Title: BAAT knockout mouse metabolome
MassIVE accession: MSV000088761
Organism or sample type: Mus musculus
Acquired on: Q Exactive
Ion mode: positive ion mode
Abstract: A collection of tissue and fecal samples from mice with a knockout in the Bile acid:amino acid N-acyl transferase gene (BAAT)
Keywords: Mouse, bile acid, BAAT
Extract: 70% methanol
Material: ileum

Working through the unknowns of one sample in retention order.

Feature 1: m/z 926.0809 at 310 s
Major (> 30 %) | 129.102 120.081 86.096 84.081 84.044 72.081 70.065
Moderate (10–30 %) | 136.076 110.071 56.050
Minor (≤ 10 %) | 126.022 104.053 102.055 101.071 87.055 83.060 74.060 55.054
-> Low-mass fragments fit 136.076 C8H10NO+, 129.102 C6H13N2O+, 120.081 C8H10N+, 110.071 C5H8N3+, 102.055 C4H8NO2+, 101.071 C4H9N2O+, 87.055 C3H7N2O+, 86.096 C5H12N+, 84.081 C5H10N+, 84.044 C4H6NO+, 83.060 C4H7N2+, 74.060 C3H8NO+, 72.081 C4H10N+, 70.065 C4H8N+, 56.050 C3H6N+, 55.054 C4H7+. Possible markers: 120.081 (phenylalanine immonium), 110.071 (histidine immonium), 86.096 (leucine or isoleucine immonium).

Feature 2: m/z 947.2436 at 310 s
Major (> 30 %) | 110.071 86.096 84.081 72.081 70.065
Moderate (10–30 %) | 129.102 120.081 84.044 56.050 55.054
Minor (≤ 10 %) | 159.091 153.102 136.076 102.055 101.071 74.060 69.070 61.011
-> Low-mass fragments fit 159.091 C10H11N2+, 136.076 C8H10NO+, 129.102 C6H13N2O+, 120.081 C8H10N+, 110.071 C5H8N3+, 102.055 C4H8NO2+, 101.071 C4H9N2O+, 86.096 C5H12N+, 84.081 C5H10N+, 84.044 C4H6NO+, 74.060 C3H8NO+, 72.081 C4H10N+, 70.065 C4H8N+, 69.070 C5H9+, 56.050 C3H6N+, 55.054 C4H7+. Possible markers: 120.081 (phenylalanine immonium), 110.071 (histidine immonium), 86.096 (leucine or isoleucine immonium).

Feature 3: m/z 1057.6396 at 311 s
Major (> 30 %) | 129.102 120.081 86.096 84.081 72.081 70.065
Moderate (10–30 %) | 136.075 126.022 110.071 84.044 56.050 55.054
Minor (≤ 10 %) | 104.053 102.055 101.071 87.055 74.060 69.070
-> Low-mass fragments fit 136.075 C8H10NO+, 129.102 C6H13N2O+, 120.081 C8H10N+, 110.071 C5H8N3+, 102.055 C4H8NO2+, 101.071 C4H9N2O+, 87.055 C3H7N2O+, 86.096 C5H12N+, 84.081 C5H10N+, 84.044 C4H6NO+, 74.060 C3H8NO+, 72.081 C4H10N+, 70.065 C4H8N+, 69.070 C5H9+, 56.050 C3H6N+, 55.054 C4H7+. Possible markers: 120.081 (phenylalanine immonium), 110.071 (histidine immonium), 86.096 (leucine or isoleucine immonium).
